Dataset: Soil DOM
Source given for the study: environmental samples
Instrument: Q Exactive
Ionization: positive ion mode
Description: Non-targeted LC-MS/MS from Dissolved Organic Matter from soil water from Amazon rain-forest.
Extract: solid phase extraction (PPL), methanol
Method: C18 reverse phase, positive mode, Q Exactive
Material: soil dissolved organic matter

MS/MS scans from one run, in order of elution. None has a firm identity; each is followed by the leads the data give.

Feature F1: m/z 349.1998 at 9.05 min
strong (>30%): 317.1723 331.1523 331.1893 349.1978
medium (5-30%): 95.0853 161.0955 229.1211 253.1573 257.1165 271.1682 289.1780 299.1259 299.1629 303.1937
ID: Likely formula C20H28O5 ([M+H]+, ion C20H29O5+).
Peak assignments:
- 349.1978 C20H29O5+ (precursor)
- 331.1893 C20H27O4+ (loss of H2O)
- 303.1937 C19H27O3+ (loss of CH2O2)
- 299.1629 C19H23O3+ (loss of CH6O2)
- 289.1780 C18H25O3+ (loss of C2H4O2)
- 271.1682 C18H23O2+ (loss of C2H6O3)
- 253.1573 C18H21O+ (loss of C2H8O4)
- 229.1211 C15H17O2+
- 161.0955 C11H13O+
- 95.0853 C7H11+

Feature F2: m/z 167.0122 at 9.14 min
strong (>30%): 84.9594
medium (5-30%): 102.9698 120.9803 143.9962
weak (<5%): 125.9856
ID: Likely inorganic or metal-containing ion.

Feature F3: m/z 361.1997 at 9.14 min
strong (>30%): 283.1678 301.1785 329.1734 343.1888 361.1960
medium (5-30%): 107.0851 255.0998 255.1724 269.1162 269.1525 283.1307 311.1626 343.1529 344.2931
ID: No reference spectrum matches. Tentative formulas, best first: C21H29O5+ (score 0.88, explains 63%). Assuming C21H29O5+: peaks explained: 343.1888 C21H27O4+, 329.1734 C20H25O4+, 311.1626 C20H23O3+, 301.1785 C19H25O3+, 283.1678 C19H23O2+, 269.1525 C18H21O2+, 255.1724 C18H23O+, 107.0851 C8H11+. Precursor loses H2O to 343.1888, CH4O to 329.1734, C2H4O2 to 301.1785.

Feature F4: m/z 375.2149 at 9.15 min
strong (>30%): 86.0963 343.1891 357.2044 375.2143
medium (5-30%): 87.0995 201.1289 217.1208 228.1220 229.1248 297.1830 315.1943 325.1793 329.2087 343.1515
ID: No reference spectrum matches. No confident formula. Precursor loses H2O to 357.2044, CH4O to 343.1891, CH2O2 to 329.2087, C2H4O2 to 315.1943. Fragments with one fitting formula: 86.0963 C5H12N+. Often a marker: 86.0963 (leucine or isoleucine immonium); isomers are possible.

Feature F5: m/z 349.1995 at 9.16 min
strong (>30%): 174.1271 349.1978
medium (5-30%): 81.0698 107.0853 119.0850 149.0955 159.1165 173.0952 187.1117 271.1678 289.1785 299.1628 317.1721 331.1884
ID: Likely formula C20H28O5 ([M+H]+, ion C20H29O5+).

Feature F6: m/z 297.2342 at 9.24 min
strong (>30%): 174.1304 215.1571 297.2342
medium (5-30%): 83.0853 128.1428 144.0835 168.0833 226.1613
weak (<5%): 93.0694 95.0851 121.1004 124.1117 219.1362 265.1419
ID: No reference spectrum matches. Tentative formulas, best first: C17H33N2S+ (score 0.45, explains 77%). Fragments with one fitting formula: 128.1428 C8H18N+, 124.1117 C8H14N+, 121.1004 C9H13+, 95.0851 C7H11+, 93.0694 C7H9+, 83.0853 C6H11+.

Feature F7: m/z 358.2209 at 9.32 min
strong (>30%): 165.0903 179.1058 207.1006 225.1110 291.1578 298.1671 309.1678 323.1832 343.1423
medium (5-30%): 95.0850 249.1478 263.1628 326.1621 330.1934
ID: Likely formula C18H28O6 ([M+NH4]+, ion C18H32NO6+).
Peak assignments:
- 323.1832 C18H27O5+ (loss of H2O + NH3)
- 309.1678 C17H25O5+ (loss of CH7NO)
- 291.1578 C17H23O4+ (loss of CH9NO2)
- 263.1628 C16H23O3+ (loss of C2H9NO3)
- 249.1478 C15H21O3+
- 225.1110 C12H17O4+
- 179.1058 C11H15O2+
- 165.0903 C10H13O2+
- 95.0850 C7H11+

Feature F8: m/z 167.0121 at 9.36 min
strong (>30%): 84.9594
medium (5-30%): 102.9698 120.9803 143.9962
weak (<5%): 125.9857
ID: Likely inorganic or metal-containing ion.

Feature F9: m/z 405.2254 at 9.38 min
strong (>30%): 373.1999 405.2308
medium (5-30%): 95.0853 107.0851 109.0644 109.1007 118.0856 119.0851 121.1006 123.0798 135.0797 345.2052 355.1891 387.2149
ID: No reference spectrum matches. No confident formula. Precursor loses H2O to 387.2149, CH4O to 373.1999, C2H4O2 to 345.2052. Fragments with one fitting formula: 135.0797 C9H11O+, 123.0798 C8H11O+, 121.1006 C9H13+, 119.0851 C9H11+, 118.0856 C5H12NO2+, 109.1007 C8H13+, 109.0644 C7H9O+, 107.0851 C8H11+, 95.0853 C7H11+.

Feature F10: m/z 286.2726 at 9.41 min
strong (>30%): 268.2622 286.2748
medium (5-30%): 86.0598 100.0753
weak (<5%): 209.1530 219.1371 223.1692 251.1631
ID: Likely formula C17H35NO2 ([M+H]+, ion C17H36NO2+).
Peak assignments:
- 286.2748 C17H36NO2+ (precursor)
- 268.2622 C17H34NO+ (loss of H2O)
- 100.0753 C5H10NO+
- 86.0598 C4H8NO+

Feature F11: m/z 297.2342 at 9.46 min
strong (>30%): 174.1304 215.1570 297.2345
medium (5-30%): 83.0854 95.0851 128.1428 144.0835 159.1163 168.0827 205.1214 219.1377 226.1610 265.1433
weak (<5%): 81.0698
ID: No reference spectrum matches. Tentative formulas, best first: C17H33N2S+ (score 0.35, explains 71%). Fragments with one fitting formula: 128.1428 C8H18N+, 95.0851 C7H11+, 83.0854 C6H11+, 81.0698 C6H9+.

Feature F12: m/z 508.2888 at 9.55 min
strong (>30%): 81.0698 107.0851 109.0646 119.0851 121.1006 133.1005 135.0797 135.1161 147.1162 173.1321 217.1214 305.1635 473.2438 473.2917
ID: Ion formula probably C27H42NO8+.
Peak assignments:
- 217.1214 C14H17O2+
- 173.1321 C13H17+
- 147.1162 C11H15+
- 135.1161 C10H15+
- 135.0797 C9H11O+
- 133.1005 C10H13+
- 121.1006 C9H13+
- 119.0851 C9H11+
- 109.0646 C7H9O+
- 107.0851 C8H11+
- 81.0698 C6H9+

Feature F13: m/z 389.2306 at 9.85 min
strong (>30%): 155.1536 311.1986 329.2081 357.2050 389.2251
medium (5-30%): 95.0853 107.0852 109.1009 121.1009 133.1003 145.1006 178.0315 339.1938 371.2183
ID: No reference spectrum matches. No confident formula. Precursor loses CH4O to 357.2050. Fragments with one fitting formula: 155.1536 C9H19N2+, 145.1006 C11H13+, 133.1003 C10H13+, 121.1009 C9H13+, 109.1009 C8H13+, 107.0852 C8H11+, 95.0853 C7H11+.

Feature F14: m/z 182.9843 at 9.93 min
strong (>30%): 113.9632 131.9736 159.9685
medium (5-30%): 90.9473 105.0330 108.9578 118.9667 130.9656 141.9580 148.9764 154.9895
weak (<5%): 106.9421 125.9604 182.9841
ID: Reads as iron adduct ion (FeC5H7N2O2+).

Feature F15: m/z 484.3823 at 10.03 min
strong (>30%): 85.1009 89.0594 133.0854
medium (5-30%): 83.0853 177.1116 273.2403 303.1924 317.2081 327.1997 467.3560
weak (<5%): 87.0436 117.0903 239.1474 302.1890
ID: Tentatively CCCCCCCCCCOCCOCCOCCOCCOCCOCCOCCO or a related isomer (C24H50O8, [M+NH4]+). Likely class: Organooxygen compounds.
Peak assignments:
- 467.3560 C24H51O8+ (loss of NH3)
- 327.1997 C14H31O8+
- 177.1116 C8H17O4+
- 133.0854 C6H13O3+
- 117.0903 C6H13O2+
- 89.0594 C4H9O2+
- 85.1009 C6H13+
- 83.0853 C6H11+
Chance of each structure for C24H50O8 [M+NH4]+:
- CCCCCCCCCCOCCOCCOCCOCCOCCOCCOCCO 0.64
- other 0.36

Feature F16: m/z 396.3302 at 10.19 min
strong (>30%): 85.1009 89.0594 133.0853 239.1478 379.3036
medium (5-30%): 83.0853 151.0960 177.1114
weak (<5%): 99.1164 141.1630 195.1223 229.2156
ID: Tentatively 2-[2-[2-[2-(2-decoxyethoxy)ethoxy]ethoxy]ethoxy]ethanol, CCCCCCCCCCOCCOCCOCCOCCOCCO or a related isomer (C20H42O6, [M+NH4]+). Likely class: Organooxygen compounds.
Peak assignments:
- 379.3036 C20H43O6+ (loss of NH3)
- 239.1478 C10H23O6+
- 177.1114 C8H17O4+
- 151.0960 C6H15O4+
- 133.0853 C6H13O3+
- 89.0594 C4H9O2+
- 85.1009 C6H13+
- 83.0853 C6H11+
Chance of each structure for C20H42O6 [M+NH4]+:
- 2-[2-[2-[2-(2-decoxyethoxy)ethoxy]ethoxy]ethoxy]ethanol, CCCCCCCCCCOCCOCCOCCOCCOCCO 0.51
- CCCCC(C)CCCCOCCOCCOCCOCCOCCO 0.06
- CCCCCCC(C)CCOCCOCCOCCOCCOCCO 0.05
- CC(C)CCCCCCCOCCOCCOCCOCCOCCO 0.04
- CCCCCC(C)CCCOCCOCCOCCOCCOCCO 0.04
- other 0.30

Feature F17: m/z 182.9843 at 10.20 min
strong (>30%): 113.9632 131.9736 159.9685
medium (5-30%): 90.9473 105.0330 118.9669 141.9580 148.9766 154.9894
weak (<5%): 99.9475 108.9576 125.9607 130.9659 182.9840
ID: Likely inorganic or metal-containing ion.

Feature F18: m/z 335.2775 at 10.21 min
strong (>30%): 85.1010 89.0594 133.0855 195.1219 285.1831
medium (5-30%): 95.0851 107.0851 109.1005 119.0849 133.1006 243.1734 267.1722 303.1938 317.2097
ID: Ion formula probably C18H39O5+.
Peak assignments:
- 195.1219 C8H19O5+
- 133.1006 C10H13+
- 119.0849 C9H11+
- 109.1005 C8H13+
- 107.0851 C8H11+
- 95.0851 C7H11+
- 85.1010 C6H13+
Chance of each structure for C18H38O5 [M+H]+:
- 2-[2-[2-(2-decoxyethoxy)ethoxy]ethoxy]ethanol, CCCCCCCCCCOCCOCCOCCOCCO 0.29
- other 0.71

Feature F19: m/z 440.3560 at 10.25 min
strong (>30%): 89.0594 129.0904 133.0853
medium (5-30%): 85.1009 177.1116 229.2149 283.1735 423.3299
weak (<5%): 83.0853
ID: Tentatively CCCCCCCCCCOCCOCCOCCOCCOCCOCCO or a related isomer (C22H46O7, [M+NH4]+). Likely class: Organooxygen compounds.
Peak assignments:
- 423.3299 C22H47O7+ (loss of NH3)
- 283.1735 C12H27O7+
- 229.2149 C14H29O2+
- 177.1116 C8H17O4+
- 133.0853 C6H13O3+
- 129.0904 C7H13O2+
- 89.0594 C4H9O2+
- 85.1009 C6H13+
Chance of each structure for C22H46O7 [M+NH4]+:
- CCCCCCCCCCOCCOCCOCCOCCOCCOCCO 0.35
- other 0.65

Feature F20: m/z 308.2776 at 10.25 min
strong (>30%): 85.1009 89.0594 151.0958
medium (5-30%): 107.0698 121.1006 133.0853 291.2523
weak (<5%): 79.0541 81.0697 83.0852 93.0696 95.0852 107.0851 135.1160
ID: Tentatively 2-[2-(2-decoxyethoxy)ethoxy]ethanol, CCCCCCCCCCOCCOCCOCCO or a related isomer (C16H34O4, [M+NH4]+). Likely class: Organooxygen compounds.
Peak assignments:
- 291.2523 C16H35O4+ (loss of NH3)
- 151.0958 C6H15O4+
- 121.1006 C9H13+
- 107.0698 C4H11O3+
- 85.1009 C6H13+
Chance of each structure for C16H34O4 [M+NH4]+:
- 2-[2-(2-decoxyethoxy)ethoxy]ethanol, CCCCCCCCCCOCCOCCOCCO 0.56
- 2-[2-[2-(8-methylnonoxy)ethoxy]ethoxy]ethanol, CC(C)CCCCCCCOCCOCCOCCO 0.11
- other 0.33

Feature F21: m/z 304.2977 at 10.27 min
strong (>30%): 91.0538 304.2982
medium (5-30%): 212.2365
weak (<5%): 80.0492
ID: Ion formula probably C21H38N+. Likely class: Benzene and substituted derivatives.
Peak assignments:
- 304.2982 C21H38N+ (precursor)
- 212.2365 C14H30N+ (loss of C7H8)
- 91.0538 C7H7+
- 80.0492 C5H6N+

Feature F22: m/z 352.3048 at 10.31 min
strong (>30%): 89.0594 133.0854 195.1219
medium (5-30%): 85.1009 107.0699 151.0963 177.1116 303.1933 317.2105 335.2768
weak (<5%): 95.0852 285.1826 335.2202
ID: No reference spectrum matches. No confident formula. Fragments with one fitting formula: 151.0963 C6H15O4+, 133.0854 C6H13O3+, 107.0699 C4H11O3+, 89.0594 C4H9O2+, 85.1009 C6H13+. Often a marker: 133.0854 (polyethylene glycol unit), 89.0594 (polyethylene glycol unit); isomers are possible.

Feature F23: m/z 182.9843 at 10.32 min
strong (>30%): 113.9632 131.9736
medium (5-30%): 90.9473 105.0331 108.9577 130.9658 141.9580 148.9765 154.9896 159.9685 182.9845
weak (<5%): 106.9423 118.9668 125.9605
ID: Reads as iron adduct ion (FeC5H7N2O2+).

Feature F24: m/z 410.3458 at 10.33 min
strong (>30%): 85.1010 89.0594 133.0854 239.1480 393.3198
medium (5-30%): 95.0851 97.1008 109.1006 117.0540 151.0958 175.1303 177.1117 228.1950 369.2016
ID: Tentatively 2-[2-[2-[2-(2-undecoxyethoxy)ethoxy]ethoxy]ethoxy]ethanol, CCCCCCCCCCCOCCOCCOCCOCCOCCO or a related isomer (C21H44O6, [M+NH4]+). Likely class: Organooxygen compounds.
Peak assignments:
- 393.3198 C21H45O6+ (loss of NH3)
- 239.1480 C10H23O6+
- 151.0958 C6H15O4+
- 117.0540 C5H9O3+
- 109.1006 C8H13+
- 97.1008 C7H13+
- 95.0851 C7H11+
- 85.1010 C6H13+
Chance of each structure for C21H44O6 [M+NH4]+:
- 2-[2-[2-[2-(2-undecoxyethoxy)ethoxy]ethoxy]ethoxy]ethanol, CCCCCCCCCCCOCCOCCOCCOCCOCCO 0.62
- CC(C)CCCCCCCCOCCOCCOCCOCCOCCO 0.05
- other 0.33

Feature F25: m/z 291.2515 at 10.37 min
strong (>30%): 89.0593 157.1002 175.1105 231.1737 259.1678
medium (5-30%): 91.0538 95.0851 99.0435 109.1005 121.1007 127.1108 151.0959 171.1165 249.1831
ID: Composition C16H35O4+; not identified further.

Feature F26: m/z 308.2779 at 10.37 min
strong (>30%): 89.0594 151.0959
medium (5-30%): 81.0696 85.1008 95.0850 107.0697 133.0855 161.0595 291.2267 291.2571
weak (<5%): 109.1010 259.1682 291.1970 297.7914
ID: Tentatively 2-[2-(2-decoxyethoxy)ethoxy]ethanol, CCCCCCCCCCOCCOCCOCCO or a related isomer (C16H34O4, [M+NH4]+). Likely class: Organooxygen compounds.
Peak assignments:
- 151.0959 C6H15O4+
- 109.1010 C8H13+
- 107.0697 C4H11O3+
- 95.0850 C7H11+
- 85.1008 C6H13+
- 81.0696 C6H9+
Chance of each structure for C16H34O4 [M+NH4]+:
- 2-[2-(2-decoxyethoxy)ethoxy]ethanol, CCCCCCCCCCOCCOCCOCCO 0.55
- 2-[2-[2-(8-methylnonoxy)ethoxy]ethoxy]ethanol, CC(C)CCCCCCCOCCOCCOCCO 0.11
- other 0.34

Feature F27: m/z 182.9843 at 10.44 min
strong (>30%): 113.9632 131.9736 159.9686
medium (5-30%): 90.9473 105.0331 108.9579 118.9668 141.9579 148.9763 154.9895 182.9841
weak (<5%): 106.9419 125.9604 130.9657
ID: Likely inorganic or metal-containing ion.

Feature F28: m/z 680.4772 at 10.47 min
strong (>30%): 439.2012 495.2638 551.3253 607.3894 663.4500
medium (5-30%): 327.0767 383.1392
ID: [M+NH4]+ of C42H63O4P, probably Tris(2,4-di-tert-butylphenyl)phosphate, CC(C)(C)c1ccc(OP(=O)(Oc2ccc(C(C)(C)C)cc2C(C)(C)C)Oc2ccc(C(C)(C)C)cc2C(C)(C)C)c(C(C)(C)C)c1. Likely class: Organic phosphoric acids and derivatives.
Peak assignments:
- 663.4500 C42H64O4P+ (loss of NH3)
- 607.3894 C38H56O4P+ (loss of C4H11N)
- 551.3253 C34H48O4P+
- 495.2638 C30H40O4P+
- 439.2012 C26H32O4P+
- 383.1392 C22H24O4P+
- 327.0767 C18H16O4P+
Chance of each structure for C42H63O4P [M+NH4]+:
- Tris(2,4-di-tert-butylphenyl)phosphate, CC(C)(C)c1ccc(OP(=O)(Oc2ccc(C(C)(C)C)cc2C(C)(C)C)Oc2ccc(C(C)(C)C)cc2C(C)(C)C)c(C(C)(C)C)c1 0.74
- other 0.26

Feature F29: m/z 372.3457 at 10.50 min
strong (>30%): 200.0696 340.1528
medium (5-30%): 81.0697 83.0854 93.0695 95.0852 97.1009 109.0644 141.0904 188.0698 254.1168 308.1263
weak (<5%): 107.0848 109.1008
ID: Ion formula probably C22H46NO3+.
